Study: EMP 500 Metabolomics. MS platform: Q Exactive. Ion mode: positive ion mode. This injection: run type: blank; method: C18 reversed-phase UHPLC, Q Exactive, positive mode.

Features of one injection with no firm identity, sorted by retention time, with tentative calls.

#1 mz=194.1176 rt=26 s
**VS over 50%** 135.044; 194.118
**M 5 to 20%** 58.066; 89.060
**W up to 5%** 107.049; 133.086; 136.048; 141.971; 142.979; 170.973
Ion C11H16NO2+, likely [M]+ of C11H16NO2; structure open. Estimated probability 0.86.
Chance of each structure for C11H16NO2 [M]+: (4-carboxyphenyl)methyl-trimethylazanium, C[N+](C)(C)Cc1ccc(C(=O)O)cc1 0.57 | (3-carboxyphenyl)methyl-trimethylazanium, C[N+](C)(C)Cc1cccc(C(=O)O)c1 0.06 | none of these 0.37
Peaks: 194.118 C11H16NO2+ (precursor) | 135.044 C8H7O2+ loss of C3H9N | 107.049 C7H7O+ loss of C4H9NO | 58.066 C3H8N+ loss of C8H8O2

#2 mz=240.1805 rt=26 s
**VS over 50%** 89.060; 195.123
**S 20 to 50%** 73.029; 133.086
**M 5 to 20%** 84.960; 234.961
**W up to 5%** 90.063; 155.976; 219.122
Tentatively 3,6,9,12-Tetraoxatetradecan-1-ol, CCOCCOCCOCCOCCO (C10H22O5, [M+NH4]+). Likely class: Organooxygen compounds. Estimated probability 0.53.
Chance of each structure for C10H22O5 [M+NH4]+: 3,6,9,12-Tetraoxatetradecan-1-ol, CCOCCOCCOCCOCCO 0.53 | none of these 0.47
Peaks: 195.123 C8H19O5+ loss of C2H7N | 89.060 C4H9O2+ loss of C6H17NO3 | 73.029 C3H5O2+ loss of C7H21NO3

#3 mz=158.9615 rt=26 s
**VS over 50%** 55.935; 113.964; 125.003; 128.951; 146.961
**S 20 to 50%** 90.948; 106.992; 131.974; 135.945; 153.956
Reads as inorganic or metal-containing ion. Estimated probability 0.80.

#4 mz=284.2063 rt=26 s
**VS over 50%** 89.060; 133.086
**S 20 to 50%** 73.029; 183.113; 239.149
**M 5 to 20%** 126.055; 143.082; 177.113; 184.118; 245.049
Ion C12H30NO6+, likely [M+NH4]+ of C12H26O6; structure open. Likely class: Organooxygen compounds. A better scan would help confirm this. Estimated probability 0.78.
Chance of each structure for C12H26O6 [M+NH4]+: 3,6,9,12,15-Pentaoxaheptadecan-1-ol, CCOCCOCCOCCOCCOCCO 0.44 | none of these 0.56
Peaks: 239.149 C10H23O6+ loss of C2H7N | 133.086 C6H13O3+ loss of C6H17NO3 | 89.060 C4H9O2+ loss of C8H21NO4 | 73.029 C3H5O2+

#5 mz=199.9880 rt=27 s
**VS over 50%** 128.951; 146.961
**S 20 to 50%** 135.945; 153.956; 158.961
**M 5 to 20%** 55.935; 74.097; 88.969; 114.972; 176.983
Reads as inorganic or metal-containing ion. Estimated probability 0.80.

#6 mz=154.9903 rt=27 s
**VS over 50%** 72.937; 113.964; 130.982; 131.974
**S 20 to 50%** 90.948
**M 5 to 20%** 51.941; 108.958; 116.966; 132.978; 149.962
Reads as inorganic or metal-containing ion. Estimated probability 0.80.

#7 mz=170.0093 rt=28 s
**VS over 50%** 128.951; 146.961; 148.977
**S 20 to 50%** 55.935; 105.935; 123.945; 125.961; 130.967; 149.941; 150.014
Reads as inorganic or metal-containing ion. Estimated probability 0.80.

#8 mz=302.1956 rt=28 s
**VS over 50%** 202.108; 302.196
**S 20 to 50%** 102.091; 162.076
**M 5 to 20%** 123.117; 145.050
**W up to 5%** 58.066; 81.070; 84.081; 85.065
Likely CC1(C)CC(O)CC(C)(C)N1CCOC(=O)CCC(=O)O (C15H27NO5, [M+H]+). Estimated probability 0.73.
Chance of each structure for C15H27NO5 [M+H]+: CC1(C)CC(O)CC(C)(C)N1CCOC(=O)CCC(=O)O 0.73 | none of these 0.27
Peaks: 302.196 C15H28NO5+ (precursor) | 202.108 C9H16NO4+ loss of C6H12O | 162.076 C6H12NO4+ loss of C9H16O | 145.050 C6H9O4+ (*CCOC(=O)CCC(=O)O) | 123.117 C9H15+ loss of C6H13NO5 | 102.091 C5H12NO+ | 85.065 C5H9O+ | 84.081 C5H10N+ tetrahydropyridinium (piperidine type) | 81.070 C6H9+ | 58.066 C3H8N+
